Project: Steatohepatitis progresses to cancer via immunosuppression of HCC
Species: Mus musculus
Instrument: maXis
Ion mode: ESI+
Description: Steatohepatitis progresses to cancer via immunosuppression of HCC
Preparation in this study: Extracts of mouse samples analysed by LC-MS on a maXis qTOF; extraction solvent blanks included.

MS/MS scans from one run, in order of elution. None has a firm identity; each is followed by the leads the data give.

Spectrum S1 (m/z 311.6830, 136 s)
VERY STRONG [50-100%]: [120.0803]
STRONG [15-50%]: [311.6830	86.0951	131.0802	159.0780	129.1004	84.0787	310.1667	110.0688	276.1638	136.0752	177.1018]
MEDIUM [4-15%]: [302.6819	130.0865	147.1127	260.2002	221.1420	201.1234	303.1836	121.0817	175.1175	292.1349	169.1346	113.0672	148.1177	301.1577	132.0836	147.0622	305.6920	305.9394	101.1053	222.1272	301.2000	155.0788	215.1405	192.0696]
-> No confident formula. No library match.

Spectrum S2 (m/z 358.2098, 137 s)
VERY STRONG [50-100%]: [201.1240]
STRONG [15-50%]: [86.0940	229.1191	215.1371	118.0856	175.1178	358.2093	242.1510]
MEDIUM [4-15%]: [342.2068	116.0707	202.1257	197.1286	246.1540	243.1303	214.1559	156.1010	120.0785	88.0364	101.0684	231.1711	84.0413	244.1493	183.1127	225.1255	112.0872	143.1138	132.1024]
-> By mass alone: 156.1010 C8H14NO2+, 118.0856 C5H12NO2+, 116.0707 C5H10NO2+. No confident formula. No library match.

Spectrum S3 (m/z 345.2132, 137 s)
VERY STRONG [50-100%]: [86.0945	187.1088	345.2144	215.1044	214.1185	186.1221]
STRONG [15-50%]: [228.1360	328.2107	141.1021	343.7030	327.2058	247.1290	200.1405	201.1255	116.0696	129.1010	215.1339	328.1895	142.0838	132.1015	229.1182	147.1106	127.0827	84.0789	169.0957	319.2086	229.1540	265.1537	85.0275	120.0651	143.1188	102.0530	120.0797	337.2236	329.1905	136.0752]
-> By mass alone: 141.1021 C7H13N2O+, 136.0752 C8H10NO+, 132.1015 C6H14NO2+, 120.0797 C8H10N+, 120.0651 C4H10NO3+, 116.0696 C5H10NO2+, 85.0275 C4H5O2+. Often a marker: 136.0752 (tyrosine immonium), 120.0797 (phenylalanine immonium); isomers are possible. No confident formula. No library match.

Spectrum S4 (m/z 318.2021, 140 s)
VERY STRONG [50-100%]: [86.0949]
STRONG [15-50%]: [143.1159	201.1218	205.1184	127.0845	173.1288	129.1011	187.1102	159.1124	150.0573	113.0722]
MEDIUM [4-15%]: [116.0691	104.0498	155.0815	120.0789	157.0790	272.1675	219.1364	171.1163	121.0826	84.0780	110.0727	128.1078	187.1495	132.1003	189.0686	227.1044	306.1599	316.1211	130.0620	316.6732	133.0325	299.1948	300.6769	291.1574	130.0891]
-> Tentative composition C14H28N3O5+. This scan alone may not settle the call.

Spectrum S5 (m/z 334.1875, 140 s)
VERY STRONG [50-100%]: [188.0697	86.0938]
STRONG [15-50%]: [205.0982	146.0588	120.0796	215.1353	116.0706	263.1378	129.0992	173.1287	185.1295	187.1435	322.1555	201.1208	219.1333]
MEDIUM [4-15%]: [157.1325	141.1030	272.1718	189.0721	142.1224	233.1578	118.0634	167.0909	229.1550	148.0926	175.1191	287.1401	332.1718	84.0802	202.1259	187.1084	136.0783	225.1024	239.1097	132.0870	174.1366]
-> By mass alone: 142.1224 C8H16NO+, 120.0796 C8H10N+, 116.0706 C5H10NO2+, 84.0802 C5H10N+. Often a marker: 120.0796 (phenylalanine immonium); isomers are possible. No confident formula. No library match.

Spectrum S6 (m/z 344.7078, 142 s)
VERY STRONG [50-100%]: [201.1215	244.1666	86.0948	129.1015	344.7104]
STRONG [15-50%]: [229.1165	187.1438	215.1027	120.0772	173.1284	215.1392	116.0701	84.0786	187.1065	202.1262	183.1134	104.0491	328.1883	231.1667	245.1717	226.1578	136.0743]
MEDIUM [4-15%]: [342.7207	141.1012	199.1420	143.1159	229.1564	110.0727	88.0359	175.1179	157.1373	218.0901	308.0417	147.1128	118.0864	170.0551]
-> By mass alone: 129.1015 C6H13N2O+, 118.0864 C5H12NO2+, 116.0701 C5H10NO2+, 104.0491 C7H6N+. No confident formula. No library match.

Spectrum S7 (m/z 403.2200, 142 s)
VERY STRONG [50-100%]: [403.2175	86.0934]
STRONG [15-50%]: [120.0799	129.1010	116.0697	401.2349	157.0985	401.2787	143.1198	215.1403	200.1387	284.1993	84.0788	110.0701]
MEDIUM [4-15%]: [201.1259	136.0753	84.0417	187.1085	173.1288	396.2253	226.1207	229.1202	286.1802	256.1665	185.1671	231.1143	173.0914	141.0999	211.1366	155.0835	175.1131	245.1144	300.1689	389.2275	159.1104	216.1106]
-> Losses from the precursor: C8H13NO5 to 200.1387. By mass alone: 173.0914 C7H13N2O3+, 136.0753 C8H10NO+, 120.0799 C8H10N+, 116.0697 C5H10NO2+, 110.0701 C5H8N3+. Often a marker: 136.0753 (tyrosine immonium), 120.0799 (phenylalanine immonium), 110.0701 (histidine immonium); isomers are possible. No confident formula. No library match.

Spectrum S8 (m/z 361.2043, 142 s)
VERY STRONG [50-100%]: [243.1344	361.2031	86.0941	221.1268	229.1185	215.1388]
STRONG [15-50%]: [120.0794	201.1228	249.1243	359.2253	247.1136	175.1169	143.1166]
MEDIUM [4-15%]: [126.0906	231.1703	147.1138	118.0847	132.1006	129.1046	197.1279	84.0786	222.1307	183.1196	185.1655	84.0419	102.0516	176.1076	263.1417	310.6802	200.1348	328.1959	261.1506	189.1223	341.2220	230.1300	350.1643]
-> By mass alone: 126.0906 C7H12NO+. No confident formula. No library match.

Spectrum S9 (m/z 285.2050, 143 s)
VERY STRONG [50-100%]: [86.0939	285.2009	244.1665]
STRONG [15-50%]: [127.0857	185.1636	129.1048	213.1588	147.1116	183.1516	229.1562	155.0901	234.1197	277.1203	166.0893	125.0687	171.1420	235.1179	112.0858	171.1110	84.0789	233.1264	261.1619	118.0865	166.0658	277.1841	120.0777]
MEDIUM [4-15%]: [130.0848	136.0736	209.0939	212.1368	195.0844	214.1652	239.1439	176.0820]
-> By mass alone: 112.0858 C5H10N3+. No confident formula. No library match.

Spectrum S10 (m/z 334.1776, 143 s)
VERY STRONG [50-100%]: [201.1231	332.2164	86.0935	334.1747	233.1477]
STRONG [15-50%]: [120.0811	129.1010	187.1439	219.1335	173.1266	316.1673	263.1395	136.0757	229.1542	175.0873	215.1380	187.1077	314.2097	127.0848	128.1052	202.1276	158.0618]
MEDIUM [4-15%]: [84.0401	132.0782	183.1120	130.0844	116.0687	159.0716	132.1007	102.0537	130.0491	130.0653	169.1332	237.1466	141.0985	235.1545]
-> Tentative composition C17H24N3O4+. This scan alone may not settle the call.

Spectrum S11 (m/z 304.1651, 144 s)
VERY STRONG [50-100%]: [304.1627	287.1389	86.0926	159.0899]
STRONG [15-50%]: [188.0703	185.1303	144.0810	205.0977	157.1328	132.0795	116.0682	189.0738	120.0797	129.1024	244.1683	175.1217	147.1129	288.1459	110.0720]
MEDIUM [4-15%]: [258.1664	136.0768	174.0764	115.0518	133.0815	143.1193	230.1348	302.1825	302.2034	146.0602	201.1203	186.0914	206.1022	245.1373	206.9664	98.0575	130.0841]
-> Likely Val-trp, CC(C)C(N)C(=O)NC(Cc1c[nH]c2ccccc12)C(=O)O or a close isomer (C16H21N3O3, [M+H]+).

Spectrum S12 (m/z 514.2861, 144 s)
VERY STRONG [50-100%]: [514.2864 [C23H40N5O8+ precursor]]
STRONG [15-50%]: [284.1235 [C12H18N3O5+]	415.2180 [C18H31N4O7+ (C5H9NO lost)]]
MEDIUM [4-15%]: [197.1256 [C8H15N5O+•]	120.0775	215.1416 [C15H19O+]	416.2256	129.1009 [C6H13N2O+]	171.1128 [C8H15N2O2+]	86.0948	243.1346 [C14H17N3O+•]	155.0815 [C7H11N2O2+]	512.2885	302.1333 [C12H20N3O6+]	261.1453 [C14H19N3O2+•]	511.2834	254.1546	511.3084	512.2494	186.1221 [C8H16N3O2+]	175.1181 [C6H15N4O2+]	159.0726	373.2018	288.1201 [C13H20O7+•]	187.0895	318.1689 [C18H24NO4+]	494.2484]
WEAK [0-4%]: [130.0846	129.0679	199.1420	232.1112 [C17H14N+]	118.0854 [C5H12NO2+]	355.1916	217.1145	390.7884	136.0787]
-> Likely formula C23H39N5O8 ([M+H]+, ion C23H40N5O8+). This scan alone may not settle the call.

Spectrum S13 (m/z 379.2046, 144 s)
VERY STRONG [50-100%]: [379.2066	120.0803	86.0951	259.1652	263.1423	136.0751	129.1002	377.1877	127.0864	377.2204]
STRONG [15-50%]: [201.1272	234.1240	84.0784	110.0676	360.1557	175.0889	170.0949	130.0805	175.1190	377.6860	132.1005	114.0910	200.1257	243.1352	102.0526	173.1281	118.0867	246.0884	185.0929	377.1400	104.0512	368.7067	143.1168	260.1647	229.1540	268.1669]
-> By mass alone: 170.0949 C12H12N+, 136.0751 C8H10NO+, 127.0864 C6H11N2O+, 120.0803 C8H10N+, 114.0910 C6H12NO+. Often a marker: 136.0751 (tyrosine immonium), 120.0803 (phenylalanine immonium); isomers are possible. No confident formula. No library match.

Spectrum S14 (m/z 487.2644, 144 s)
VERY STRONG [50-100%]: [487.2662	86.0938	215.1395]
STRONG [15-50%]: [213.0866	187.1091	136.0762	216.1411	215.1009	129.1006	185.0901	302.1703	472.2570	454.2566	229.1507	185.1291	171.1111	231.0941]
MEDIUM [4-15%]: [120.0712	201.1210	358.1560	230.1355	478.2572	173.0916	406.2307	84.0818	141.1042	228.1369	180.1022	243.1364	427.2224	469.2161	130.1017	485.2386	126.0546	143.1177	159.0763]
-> By mass alone: 173.0916 C7H13N2O3+, 143.1177 C7H15N2O+, 126.0546 C6H8NO2+. No confident formula. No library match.

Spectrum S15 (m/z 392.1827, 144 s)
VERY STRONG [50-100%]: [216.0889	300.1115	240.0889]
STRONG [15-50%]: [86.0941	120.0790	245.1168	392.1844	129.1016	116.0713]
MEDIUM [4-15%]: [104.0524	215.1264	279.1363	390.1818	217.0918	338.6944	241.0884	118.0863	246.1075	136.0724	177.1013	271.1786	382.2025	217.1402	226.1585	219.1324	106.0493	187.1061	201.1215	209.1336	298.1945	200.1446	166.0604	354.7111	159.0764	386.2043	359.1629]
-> By mass alone: 129.1016 C6H13N2O+, 118.0863 C5H12NO2+, 106.0493 C3H8NO3+. No confident formula. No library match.

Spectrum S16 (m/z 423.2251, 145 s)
VERY STRONG [50-100%]: [120.0795 [C8H10N+]]
STRONG [15-50%]: [267.1370 [C18H19O2+]	423.2259 [C20H31N4O6+ precursor]	136.0759 [C8H10NO+]	129.1000	304.1667	405.2135	213.1260 [C15H17O+]	86.0928	389.1671]
MEDIUM [4-15%]: [421.2558	183.1522	84.0779	201.1233 [C9H17N2O3+]	116.0682	84.0421	130.0985	292.1293	421.2113	407.1848	110.0699 [C5H8N3+]	147.1105	143.1160	121.0811	87.0985	173.1252	247.1490	249.1245	390.7060	292.1621	420.7251	156.0742	157.1001 [C12H13+]	237.0684	414.2230	264.1216 [C14H18NO4+]]
-> Likely formula C20H30N4O6 ([M+H]+, ion C20H31N4O6+). This scan alone may not settle the call.
